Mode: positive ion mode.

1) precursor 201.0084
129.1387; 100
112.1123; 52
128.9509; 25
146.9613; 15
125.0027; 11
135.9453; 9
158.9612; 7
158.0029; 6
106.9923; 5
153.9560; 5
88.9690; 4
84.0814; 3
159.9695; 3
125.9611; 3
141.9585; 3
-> Likely iron adduct ion: FeC6H11NO3+. Estimated probability 0.96. tR 227 s.

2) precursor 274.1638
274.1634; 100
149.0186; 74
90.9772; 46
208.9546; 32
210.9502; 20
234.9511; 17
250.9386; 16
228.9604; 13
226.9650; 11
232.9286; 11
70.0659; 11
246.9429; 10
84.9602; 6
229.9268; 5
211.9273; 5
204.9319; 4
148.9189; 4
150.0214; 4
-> The ion is C12H21N5NaO+. Another ion of the same compound would help confirm this. Some main peaks are unassigned, so the spectrum may be mixed. tR 228 s.

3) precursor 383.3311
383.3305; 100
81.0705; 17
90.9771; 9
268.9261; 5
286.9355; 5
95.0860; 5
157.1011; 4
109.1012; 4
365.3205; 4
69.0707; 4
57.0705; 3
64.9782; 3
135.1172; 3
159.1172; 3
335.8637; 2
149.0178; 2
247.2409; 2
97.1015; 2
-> Ion C27H43O+, likely [M+H]+ of C27H42O; structure open. Class: Steroids and steroid derivatives. Estimated probability 0.82. tR 229 s.
Peak assignments: 57.0705 = C4H9+ | 69.0707 = C5H9+ | 81.0705 = C6H9+ | 95.0860 = C7H11+ | 97.1015 = C7H13+ | 109.1012 = C8H13+ | 135.1172 = C10H15+ | 157.1011 = C12H13+ | 159.1172 = C12H15+ | 365.3205 = C27H41+ | 383.3305 = C27H43O+ precursor
Candidates, with the chance of each: CC(C)CCCC(C)C1CCC2C3C(C=O)=C4C=CCCC4(C)C3CCC12C as [M+H]+ (0.17) | 3,5-cholestadien-7-one, CC(C)CCCC(C)C1CCC2C3C(=O)C=C4C=CCCC4(C)C3CCC12C as [M+H]+ (0.14) | 7-Oxocholesterol, CC(C)CCCC(C)C1CCC2C3C(=O)C=C4CC(O)CCC4(C)C3CCC12C as [M+H-H2O]+ (0.05) | CC(C)CCCC(C)C1CCC2C3CC=C4C(=O)C=CCC4(C)C3CCC12C as [M+H]+ (0.04) | none of these (0.60)

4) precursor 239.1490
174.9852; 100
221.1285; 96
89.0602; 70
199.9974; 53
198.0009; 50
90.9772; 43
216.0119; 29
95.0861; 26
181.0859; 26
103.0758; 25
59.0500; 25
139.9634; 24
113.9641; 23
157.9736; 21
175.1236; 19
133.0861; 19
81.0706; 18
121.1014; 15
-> Fragments with one fitting formula: 133.0861 C6H13O3+, 103.0758 C5H11O2+, 89.0602 C4H9O2+. tR 230 s.

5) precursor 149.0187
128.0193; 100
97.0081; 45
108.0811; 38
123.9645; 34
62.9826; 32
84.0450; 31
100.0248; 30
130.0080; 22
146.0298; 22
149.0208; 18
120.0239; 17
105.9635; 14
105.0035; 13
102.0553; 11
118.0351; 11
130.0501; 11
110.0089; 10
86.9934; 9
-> Unassigned. tR 231 s.

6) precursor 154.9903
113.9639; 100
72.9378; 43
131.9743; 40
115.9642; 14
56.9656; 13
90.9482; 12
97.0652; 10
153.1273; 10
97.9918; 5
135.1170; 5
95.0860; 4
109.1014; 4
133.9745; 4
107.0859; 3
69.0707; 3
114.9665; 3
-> Reads as inorganic or metal-containing ion. Estimated probability 0.80. tR 233 s.

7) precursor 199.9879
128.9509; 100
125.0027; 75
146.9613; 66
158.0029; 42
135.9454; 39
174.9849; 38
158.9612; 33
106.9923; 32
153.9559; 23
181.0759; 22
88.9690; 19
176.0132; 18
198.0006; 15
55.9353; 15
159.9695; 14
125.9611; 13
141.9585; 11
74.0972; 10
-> Likely iron adduct ion: FeC5H8N2O3+. Estimated probability 0.95. tR 233 s.

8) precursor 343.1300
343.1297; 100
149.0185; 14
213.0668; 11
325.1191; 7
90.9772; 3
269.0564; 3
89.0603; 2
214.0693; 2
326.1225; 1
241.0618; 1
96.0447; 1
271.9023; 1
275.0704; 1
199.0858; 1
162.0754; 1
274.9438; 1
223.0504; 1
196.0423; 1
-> Losses from the precursor: H2O to 325.1191. Fragments with one fitting formula: 96.0447 C5H6NO+, 89.0603 C4H9O2+. tR 234 s.

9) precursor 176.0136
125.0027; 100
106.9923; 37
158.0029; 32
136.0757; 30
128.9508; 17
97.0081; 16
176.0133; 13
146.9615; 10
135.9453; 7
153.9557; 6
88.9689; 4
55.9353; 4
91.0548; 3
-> Losses from the precursor: H2O to 158.0029. tR 235 s.

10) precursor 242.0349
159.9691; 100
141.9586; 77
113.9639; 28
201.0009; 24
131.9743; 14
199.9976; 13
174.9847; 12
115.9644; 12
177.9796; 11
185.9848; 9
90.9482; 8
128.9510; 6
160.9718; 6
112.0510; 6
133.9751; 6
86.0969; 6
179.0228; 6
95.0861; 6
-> Reads as inorganic or metal-containing ion. Estimated probability 0.80. tR 237 s.

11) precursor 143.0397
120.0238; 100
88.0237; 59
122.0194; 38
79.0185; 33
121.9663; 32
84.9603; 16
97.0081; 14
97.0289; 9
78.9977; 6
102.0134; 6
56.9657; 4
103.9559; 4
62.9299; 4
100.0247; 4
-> Not annotated. tR 237 s.

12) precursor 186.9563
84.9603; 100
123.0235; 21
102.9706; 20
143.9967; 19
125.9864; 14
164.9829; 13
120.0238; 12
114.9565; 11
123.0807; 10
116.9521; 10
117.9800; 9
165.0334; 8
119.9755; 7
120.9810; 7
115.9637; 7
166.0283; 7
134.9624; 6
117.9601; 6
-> Reads as inorganic or metal-containing ion. Estimated probability 0.80. tR 238 s.

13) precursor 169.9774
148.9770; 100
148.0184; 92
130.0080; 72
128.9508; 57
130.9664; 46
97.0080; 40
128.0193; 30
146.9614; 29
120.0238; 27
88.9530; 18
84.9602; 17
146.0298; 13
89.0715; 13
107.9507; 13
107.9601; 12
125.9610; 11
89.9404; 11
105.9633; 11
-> Likely iron adduct ion: FeC4H6N2O2+. Estimated probability 0.97. tR 238 s.

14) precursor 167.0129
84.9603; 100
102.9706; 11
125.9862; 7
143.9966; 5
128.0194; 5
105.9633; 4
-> Reads as inorganic or metal-containing ion. Estimated probability 0.80. tR 239 s.

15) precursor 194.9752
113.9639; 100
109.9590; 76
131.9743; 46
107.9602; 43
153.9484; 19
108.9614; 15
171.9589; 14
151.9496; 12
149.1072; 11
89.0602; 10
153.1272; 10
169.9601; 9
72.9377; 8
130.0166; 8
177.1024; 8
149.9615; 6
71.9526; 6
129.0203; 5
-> Reads as inorganic or metal-containing ion. Estimated probability 0.80. tR 239 s.

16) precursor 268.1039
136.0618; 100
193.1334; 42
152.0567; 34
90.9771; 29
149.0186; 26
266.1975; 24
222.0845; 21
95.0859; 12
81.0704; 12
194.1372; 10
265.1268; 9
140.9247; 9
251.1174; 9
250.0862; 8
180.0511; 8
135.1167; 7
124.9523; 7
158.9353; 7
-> Ion formula probably C10H14N5O4+. This spectrum alone may not be enough to confirm it. Estimated probability 0.75. tR 242 s.
Peak assignments: 81.0704 = C6H9+ | 95.0859 = C7H11+ | 136.0618 = C5H6N5+ | 152.0567 = C5H6N5O+ | 180.0511 = C6H6N5O2+
Candidates for C10H13N5O4 [M+H]+, with the chance of each: Adenosine, Nc1ncnc2c1ncn2C1OC(CO)C(O)C1O (0.55) | none of these (0.45)

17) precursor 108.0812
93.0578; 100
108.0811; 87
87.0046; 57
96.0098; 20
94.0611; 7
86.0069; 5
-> [M+H]+ of C7H9N; probably N-Methylaniline, CNc1ccccc1 or a near isomer. Class: Organonitrogen compounds. Estimated probability 0.83. tR 243 s.
Peak assignments: 93.0578 = C6H7N+• | 108.0811 = C7H10N+ precursor
Candidates for C7H9N [M+H]+, with the chance of each: N-Methylaniline, CNc1ccccc1 (0.23) | none of these (0.77)

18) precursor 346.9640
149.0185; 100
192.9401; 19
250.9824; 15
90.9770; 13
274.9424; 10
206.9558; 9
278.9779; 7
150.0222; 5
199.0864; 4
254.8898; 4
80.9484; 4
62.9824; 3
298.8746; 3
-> Reads as inorganic or metal-containing ion. Estimated probability 0.80. tR 244 s.

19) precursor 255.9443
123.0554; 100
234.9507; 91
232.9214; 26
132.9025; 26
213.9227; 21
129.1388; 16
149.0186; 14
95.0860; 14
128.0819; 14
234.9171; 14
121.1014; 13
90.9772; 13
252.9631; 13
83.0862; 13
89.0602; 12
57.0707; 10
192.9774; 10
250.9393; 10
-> Not annotated. tR 244 s.

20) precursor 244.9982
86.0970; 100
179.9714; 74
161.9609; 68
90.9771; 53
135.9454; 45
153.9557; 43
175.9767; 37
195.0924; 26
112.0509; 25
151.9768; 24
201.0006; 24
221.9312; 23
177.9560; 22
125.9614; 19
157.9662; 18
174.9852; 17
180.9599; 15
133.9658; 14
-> Reads as inorganic or metal-containing ion. Estimated probability 0.80. tR 244 s.

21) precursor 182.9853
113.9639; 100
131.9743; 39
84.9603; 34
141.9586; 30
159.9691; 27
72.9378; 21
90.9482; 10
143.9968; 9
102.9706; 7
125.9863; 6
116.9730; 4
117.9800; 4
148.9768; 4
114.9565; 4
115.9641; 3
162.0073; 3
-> Reads as inorganic or metal-containing ion. Estimated probability 0.80. tR 245 s.

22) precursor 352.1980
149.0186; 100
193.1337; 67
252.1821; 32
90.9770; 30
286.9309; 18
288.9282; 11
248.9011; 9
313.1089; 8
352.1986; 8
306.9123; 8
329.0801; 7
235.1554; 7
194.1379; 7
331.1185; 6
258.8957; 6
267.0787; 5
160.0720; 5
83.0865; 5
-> Unknown. tR 245 s.

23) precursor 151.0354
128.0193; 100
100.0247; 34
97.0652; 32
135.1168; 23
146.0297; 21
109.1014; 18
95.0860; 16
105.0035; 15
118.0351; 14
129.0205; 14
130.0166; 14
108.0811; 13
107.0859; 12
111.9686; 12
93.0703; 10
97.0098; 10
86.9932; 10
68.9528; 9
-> Unknown. tR 246 s.

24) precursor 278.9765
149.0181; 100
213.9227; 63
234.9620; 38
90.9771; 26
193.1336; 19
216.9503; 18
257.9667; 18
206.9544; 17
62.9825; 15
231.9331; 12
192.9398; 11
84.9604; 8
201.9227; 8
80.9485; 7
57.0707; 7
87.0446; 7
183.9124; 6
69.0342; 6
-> Reads as inorganic or metal-containing ion. Estimated probability 0.80. tR 246 s.

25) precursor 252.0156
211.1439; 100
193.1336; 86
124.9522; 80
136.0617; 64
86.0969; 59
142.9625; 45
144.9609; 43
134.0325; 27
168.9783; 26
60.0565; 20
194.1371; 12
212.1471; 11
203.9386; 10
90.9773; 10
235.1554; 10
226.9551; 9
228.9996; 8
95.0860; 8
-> Unassigned. tR 246 s.

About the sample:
Source: Streptomyces nojiriensis
Instrument: Q Exactive HF
Study design: Test upload of LC-MS data from Streptomyces nojiriensis, strain JCM3382, with three runs that appear to be replicates.
Strain: JCM3382
Title: Test upload 20210730 test Data set
Keywords: none
MassIVE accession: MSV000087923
